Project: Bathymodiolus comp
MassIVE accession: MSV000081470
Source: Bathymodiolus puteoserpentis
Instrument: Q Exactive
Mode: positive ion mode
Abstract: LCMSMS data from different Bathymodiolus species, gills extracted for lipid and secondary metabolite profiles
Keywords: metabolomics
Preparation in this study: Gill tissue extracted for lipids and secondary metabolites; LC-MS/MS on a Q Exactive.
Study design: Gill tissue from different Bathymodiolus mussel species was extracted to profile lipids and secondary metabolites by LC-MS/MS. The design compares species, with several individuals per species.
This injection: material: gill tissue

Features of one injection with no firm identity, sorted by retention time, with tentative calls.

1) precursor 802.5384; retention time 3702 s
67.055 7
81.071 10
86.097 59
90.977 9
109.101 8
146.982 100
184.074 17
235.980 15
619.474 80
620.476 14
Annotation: Tentative composition C44H78NNaO8P+.
Annotated peaks: 67.055: C5H7+; 81.071: C6H9+; 86.097: C5H12N+; 109.101: C8H13+; 146.982: C2H5NaO4P+

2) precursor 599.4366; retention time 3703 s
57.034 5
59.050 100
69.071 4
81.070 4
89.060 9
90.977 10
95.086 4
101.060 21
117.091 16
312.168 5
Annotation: [M+H]+ of C30H62O11; a weak lead is CC(O)COC(C)COC(C)COC(C)COC(C)COCC(C)OCC(C)OCC(C)OCC(C)OCC(C)O or something close to it. Class: Organooxygen compounds.
Annotated peaks: 57.034: C3H5O+; 59.050: C3H7O+; 69.071: C5H9+; 81.070: C6H9+; 89.060: C4H9O2+; 101.060: C5H9O2+; 117.091: C6H13O2+
Possible structures for C30H62O11 [M+H]+ (probability): PPG (10), CC(O)COC(C)COC(C)COC(C)COC(C)COC(C)COC(C)COC(C)COC(C)COC(C)CO (30%); CC(O)COC(C)COC(C)COC(C)COC(C)COCC(C)OCC(C)OCC(C)OCC(C)OCC(C)O (13%); none of these (57%)

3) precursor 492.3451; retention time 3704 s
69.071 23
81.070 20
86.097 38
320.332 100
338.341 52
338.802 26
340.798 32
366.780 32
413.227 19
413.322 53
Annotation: Probably LPE O-20:2, C25H50NO6P, as [M+H]+.

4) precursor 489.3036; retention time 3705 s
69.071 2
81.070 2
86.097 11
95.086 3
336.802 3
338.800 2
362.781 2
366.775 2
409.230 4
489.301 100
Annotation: Fragments with one fitting formula: 95.086 C7H11+, 86.097 C5H12N+, 81.070 C6H9+, 69.071 C5H9+.

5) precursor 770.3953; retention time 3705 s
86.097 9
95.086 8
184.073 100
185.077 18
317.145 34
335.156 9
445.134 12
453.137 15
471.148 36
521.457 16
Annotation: Fragments with one fitting formula: 95.086 C7H11+, 86.097 C5H12N+.

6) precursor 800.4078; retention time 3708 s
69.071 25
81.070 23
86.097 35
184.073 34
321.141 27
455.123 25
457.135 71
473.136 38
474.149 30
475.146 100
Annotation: Fragments with one fitting formula: 86.097 C5H12N+, 81.070 C6H9+, 69.071 C5H9+.

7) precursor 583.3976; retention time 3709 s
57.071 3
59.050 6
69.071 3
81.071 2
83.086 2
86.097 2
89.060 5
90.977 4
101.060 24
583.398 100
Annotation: Fragments with one fitting formula: 101.060 C5H9O2+, 89.060 C4H9O2+, 83.086 C6H11+, 81.071 C6H9+, 69.071 C5H9+, 59.050 C3H7O+.

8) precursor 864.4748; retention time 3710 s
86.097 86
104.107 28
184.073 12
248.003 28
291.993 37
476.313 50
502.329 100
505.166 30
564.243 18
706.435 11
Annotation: Fragments with one fitting formula: 104.107 C5H14NO+, 86.097 C5H12N+.

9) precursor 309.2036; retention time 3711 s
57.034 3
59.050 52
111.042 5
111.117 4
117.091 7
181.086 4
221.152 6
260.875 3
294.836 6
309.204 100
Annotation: [M+Na]+ of C16H30O4; a weak lead is 2,2,4-Trimethyl-1,3-pentadienol diisobutyrate, CC(C)C(=O)OCC(C)(C)C(OC(=O)C(C)C)C(C)C or something close to it.
Annotated peaks: 57.034: C3H5O+; 59.050: C3H7O+; 111.042: C4H8NaO2+; 111.117: C8H15+; 117.091: C6H13O2+; 221.152: C12H22NaO2+ loss of C4H8O2; 309.204: precursor
Possible structures for C16H30O4 [M+Na]+ (probability): 2,2,4-Trimethyl-1,3-pentadienol diisobutyrate, CC(C)C(=O)OCC(C)(C)C(OC(=O)C(C)C)C(C)C (30%); none of these (70%)

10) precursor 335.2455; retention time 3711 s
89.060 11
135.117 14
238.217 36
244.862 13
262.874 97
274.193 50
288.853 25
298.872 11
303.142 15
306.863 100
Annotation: Fragments with one fitting formula: 135.117 C10H15+, 89.060 C4H9O2+.

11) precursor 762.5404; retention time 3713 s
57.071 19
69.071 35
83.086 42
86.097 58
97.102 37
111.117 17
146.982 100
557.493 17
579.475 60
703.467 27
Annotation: C42H78NNaO7P+; most likely C42H78NO7P as [M+Na]+. No structure assigned. Class: Glycerophospholipids.
Annotated peaks: 57.071: C4H9+; 69.071: C5H9+; 83.086: C6H11+; 86.097: C5H12N+; 97.102: C7H13+; 111.117: C8H15+; 146.982: C2H5NaO4P+

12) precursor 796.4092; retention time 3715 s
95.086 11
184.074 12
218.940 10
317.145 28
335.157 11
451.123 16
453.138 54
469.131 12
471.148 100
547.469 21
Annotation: Fragments with one fitting formula: 95.086 C7H11+.

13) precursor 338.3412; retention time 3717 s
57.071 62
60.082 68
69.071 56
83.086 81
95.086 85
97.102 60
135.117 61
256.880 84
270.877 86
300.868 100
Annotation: Composition C22H44NO+; not identified further.
Annotated peaks: 57.071: C4H9+; 60.082: C3H10N+; 69.071: C5H9+; 83.086: C6H11+; 95.086: C7H11+; 97.102: C7H13+; 135.117: C10H15+

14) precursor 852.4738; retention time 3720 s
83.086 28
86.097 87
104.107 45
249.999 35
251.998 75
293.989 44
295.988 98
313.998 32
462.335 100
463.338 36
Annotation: Fragments with one fitting formula: 104.107 C5H14NO+, 86.097 C5H12N+, 83.086 C6H11+.

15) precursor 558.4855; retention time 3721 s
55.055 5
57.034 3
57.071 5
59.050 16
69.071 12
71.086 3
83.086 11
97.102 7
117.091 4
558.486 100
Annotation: Probably Cer 34:2;O2, C34H65NO3, as [M+Na]+. Another ion of the same compound would help confirm this.
Annotated peaks: 55.055: C4H7+; 57.034: C3H5O+; 57.071: C4H9+; 59.050: C3H7O+; 69.071: C5H9+; 71.086: C5H11+; 83.086: C6H11+; 97.102: C7H13+; 117.091: C6H13O2+; 558.486: precursor

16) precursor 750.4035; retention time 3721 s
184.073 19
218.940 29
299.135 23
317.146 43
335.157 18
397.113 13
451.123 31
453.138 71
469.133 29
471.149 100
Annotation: No annotation.

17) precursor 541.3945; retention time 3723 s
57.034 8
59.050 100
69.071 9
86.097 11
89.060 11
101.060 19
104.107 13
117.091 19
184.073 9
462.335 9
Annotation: Fragments with one fitting formula: 117.091 C6H13O2+, 104.107 C5H14NO+, 101.060 C5H9O2+, 89.060 C4H9O2+, 86.097 C5H12N+, 69.071 C5H9+, 59.050 C3H7O+, 57.034 C3H5O+.

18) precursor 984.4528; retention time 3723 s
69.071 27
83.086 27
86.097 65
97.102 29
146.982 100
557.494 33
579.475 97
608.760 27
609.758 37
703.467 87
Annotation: Fragments with one fitting formula: 97.102 C7H13+, 86.097 C5H12N+, 83.086 C6H11+, 69.071 C5H9+.

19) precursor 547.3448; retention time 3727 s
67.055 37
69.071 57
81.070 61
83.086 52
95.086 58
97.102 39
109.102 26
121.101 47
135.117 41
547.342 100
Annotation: Fragments with one fitting formula: 135.117 C10H15+, 121.101 C9H13+, 109.102 C8H13+, 97.102 C7H13+, 95.086 C7H11+, 83.086 C6H11+, 81.070 C6H9+, 69.071 C5H9+, 67.055 C5H7+. Candidate ion formulas, none certain: C32H51O5S+ (96% of fragment height).

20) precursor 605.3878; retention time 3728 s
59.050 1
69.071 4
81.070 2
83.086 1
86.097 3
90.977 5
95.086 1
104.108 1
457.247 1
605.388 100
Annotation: Fragments with one fitting formula: 104.108 C5H14NO+, 95.086 C7H11+, 86.097 C5H12N+, 83.086 C6H11+, 81.070 C6H9+, 69.071 C5H9+, 59.050 C3H7O+.

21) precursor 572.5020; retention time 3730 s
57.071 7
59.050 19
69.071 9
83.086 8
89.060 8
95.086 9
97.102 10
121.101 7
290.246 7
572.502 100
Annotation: C35H67NNaO3+; most likely C35H67NO3 as [M+Na]+. No structure assigned.
Annotated peaks: 57.071: C4H9+; 59.050: C3H7O+; 69.071: C5H9+; 83.086: C6H11+; 95.086: C7H11+; 97.102: C7H13+; 121.101: C9H13+; 290.246: C17H33NNaO+; 572.502: precursor

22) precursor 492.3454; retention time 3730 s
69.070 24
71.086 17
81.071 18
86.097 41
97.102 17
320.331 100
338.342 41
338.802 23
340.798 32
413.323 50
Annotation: Composition C25H51NO6P+; not identified further.

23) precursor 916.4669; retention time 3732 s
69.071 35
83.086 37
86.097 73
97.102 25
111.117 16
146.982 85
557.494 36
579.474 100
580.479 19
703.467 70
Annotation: Fragments with one fitting formula: 111.117 C8H15+, 97.102 C7H13+, 86.097 C5H12N+, 83.086 C6H11+, 69.071 C5H9+.

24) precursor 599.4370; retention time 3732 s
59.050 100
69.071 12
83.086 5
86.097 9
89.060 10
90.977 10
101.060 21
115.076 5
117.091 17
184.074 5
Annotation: [M+H]+ of C30H62O11; a weak lead is CC(O)COC(C)COC(C)COC(C)COC(C)COCC(C)OCC(C)OCC(C)OCC(C)OCC(C)O or something close to it. Class: Organooxygen compounds.
Annotated peaks: 59.050: C3H7O+; 69.071: C5H9+; 83.086: C6H11+; 89.060: C4H9O2+; 101.060: C5H9O2+; 115.076: C6H11O2+; 117.091: C6H13O2+
Possible structures for C30H62O11 [M+H]+ (probability): PPG (10), CC(O)COC(C)COC(C)COC(C)COC(C)COC(C)COC(C)COC(C)COC(C)COC(C)CO (30%); CC(O)COC(C)COC(C)COC(C)COC(C)COCC(C)OCC(C)OCC(C)OCC(C)OCC(C)O (13%); none of these (57%)

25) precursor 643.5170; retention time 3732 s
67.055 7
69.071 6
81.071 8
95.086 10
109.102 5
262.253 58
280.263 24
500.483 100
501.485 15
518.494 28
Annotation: [M+H]+ of C36H71N2O5P; a weak lead is CCCCCCCCCC=CCCC=CC(O)C(COP(=O)(O)CCN)NC(=O)CCCCCCCCCCCCCCC or something close to it. Class: Sphingolipids.
Annotated peaks: 67.055: C5H7+; 69.071: C5H9+; 81.071: C6H9+; 95.086: C7H11+; 109.102: C8H13+; 262.253: C18H32N+; 280.263: C18H34NO+; 500.483: C34H62NO+; 518.494: C34H64NO2+
Possible structures for C36H71N2O5P [M+H]+ (probability): CCCCCCCCCC=CCCC=CC(O)C(COP(=O)(O)CCN)NC(=O)CCCCCCCCCCCCCCC (28%); none of these (72%)

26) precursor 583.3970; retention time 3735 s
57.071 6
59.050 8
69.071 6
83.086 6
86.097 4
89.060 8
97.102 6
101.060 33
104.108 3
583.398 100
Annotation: Fragments with one fitting formula: 104.108 C5H14NO+, 101.060 C5H9O2+, 97.102 C7H13+, 89.060 C4H9O2+, 86.097 C5H12N+, 83.086 C6H11+, 69.071 C5H9+, 59.050 C3H7O+, 57.071 C4H9+. Candidate ion formulas, none certain: C31H55N2O8+ (87% of fragment height).

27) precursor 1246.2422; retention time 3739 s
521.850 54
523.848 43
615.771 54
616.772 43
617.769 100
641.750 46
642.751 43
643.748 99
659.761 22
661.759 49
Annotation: Not annotated.

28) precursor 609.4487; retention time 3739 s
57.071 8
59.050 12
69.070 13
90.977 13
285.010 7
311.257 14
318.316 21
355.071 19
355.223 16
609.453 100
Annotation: Fragments with one fitting formula: 69.070 C5H9+, 59.050 C3H7O+.

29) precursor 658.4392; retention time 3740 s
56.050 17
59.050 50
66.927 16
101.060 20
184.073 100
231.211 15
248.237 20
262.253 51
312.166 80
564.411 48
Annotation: Fragments with one fitting formula: 101.060 C5H9O2+.

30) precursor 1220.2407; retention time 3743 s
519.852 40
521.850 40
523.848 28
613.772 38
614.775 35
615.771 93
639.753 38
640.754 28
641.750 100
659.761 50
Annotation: Not annotated.

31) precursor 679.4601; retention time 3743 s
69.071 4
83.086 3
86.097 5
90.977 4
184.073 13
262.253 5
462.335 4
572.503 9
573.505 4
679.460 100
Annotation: Fragments with one fitting formula: 86.097 C5H12N+, 83.086 C6H11+, 69.071 C5H9+.

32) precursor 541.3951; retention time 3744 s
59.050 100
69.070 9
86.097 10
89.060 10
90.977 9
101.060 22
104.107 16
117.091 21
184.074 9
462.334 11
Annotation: Fragments with one fitting formula: 117.091 C6H13O2+, 104.107 C5H14NO+, 101.060 C5H9O2+, 89.060 C4H9O2+, 86.097 C5H12N+, 69.070 C5H9+, 59.050 C3H7O+.

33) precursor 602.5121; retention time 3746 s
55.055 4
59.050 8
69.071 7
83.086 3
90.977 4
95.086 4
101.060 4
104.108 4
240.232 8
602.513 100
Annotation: Fragments with one fitting formula: 104.108 C5H14NO+, 101.060 C5H9O2+, 95.086 C7H11+, 83.086 C6H11+, 69.071 C5H9+, 59.050 C3H7O+, 55.055 C4H7+. Candidate ion formulas, none certain: C38H68NO4+ (83% of fragment height).

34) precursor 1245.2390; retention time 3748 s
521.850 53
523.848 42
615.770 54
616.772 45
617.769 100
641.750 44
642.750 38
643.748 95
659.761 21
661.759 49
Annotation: No annotation.
